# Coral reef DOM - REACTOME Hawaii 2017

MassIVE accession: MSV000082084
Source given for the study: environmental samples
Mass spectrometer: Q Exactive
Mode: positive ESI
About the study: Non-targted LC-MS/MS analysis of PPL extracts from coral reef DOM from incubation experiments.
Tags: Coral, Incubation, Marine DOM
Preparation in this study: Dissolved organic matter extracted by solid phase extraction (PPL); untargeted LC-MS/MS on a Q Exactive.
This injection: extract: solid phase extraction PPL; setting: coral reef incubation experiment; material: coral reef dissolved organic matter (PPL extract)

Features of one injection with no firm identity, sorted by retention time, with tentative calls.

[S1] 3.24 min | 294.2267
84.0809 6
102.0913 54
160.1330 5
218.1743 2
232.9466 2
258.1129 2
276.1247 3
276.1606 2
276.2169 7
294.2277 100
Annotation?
Low-mass fragments fit 84.0809 C5H10N+.

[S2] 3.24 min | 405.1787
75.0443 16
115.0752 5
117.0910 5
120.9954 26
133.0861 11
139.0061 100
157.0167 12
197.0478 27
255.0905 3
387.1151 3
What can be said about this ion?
Low-mass fragments fit 133.0861 C6H13O3+, 75.0443 C3H7O2+.

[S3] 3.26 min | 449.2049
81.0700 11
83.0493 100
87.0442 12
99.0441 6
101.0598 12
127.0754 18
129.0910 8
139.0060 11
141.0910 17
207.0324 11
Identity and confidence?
Low-mass fragments fit 87.0442 C4H7O2+, 81.0700 C6H9+.

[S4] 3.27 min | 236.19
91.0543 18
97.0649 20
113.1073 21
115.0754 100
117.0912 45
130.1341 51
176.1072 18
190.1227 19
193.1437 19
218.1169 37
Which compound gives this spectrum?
Low-mass fragments fit 130.1341 C6H16N3+.

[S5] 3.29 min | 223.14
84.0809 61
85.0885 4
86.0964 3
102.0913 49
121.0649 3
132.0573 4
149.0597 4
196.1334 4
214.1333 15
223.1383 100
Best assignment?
Low-mass fragments fit 86.0964 C5H12N+, 84.0809 C5H10N+. Often a marker: 84.0809 (lysine or pipecolate immonium); isomers are possible.

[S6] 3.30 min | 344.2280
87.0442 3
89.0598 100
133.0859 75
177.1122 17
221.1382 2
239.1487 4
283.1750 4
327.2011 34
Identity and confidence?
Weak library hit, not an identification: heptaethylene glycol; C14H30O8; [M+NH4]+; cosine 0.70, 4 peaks. Low-mass fragments fit 89.0598 C4H9O2+. Often a marker: 89.0598 (polyethylene glycol unit); isomers are possible.

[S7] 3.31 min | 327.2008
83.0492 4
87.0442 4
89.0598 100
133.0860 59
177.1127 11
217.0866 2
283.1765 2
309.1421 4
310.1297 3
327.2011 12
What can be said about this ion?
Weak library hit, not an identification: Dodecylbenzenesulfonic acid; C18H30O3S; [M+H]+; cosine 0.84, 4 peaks. Low-mass fragments fit 89.0598 C4H9O2+. Often a marker: 89.0598 (polyethylene glycol unit); isomers are possible.

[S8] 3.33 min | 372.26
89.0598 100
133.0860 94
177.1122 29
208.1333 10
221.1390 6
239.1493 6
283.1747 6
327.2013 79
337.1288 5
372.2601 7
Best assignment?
Low-mass fragments fit 89.0598 C4H9O2+. Often a marker: 89.0598 (polyethylene glycol unit); isomers are possible.
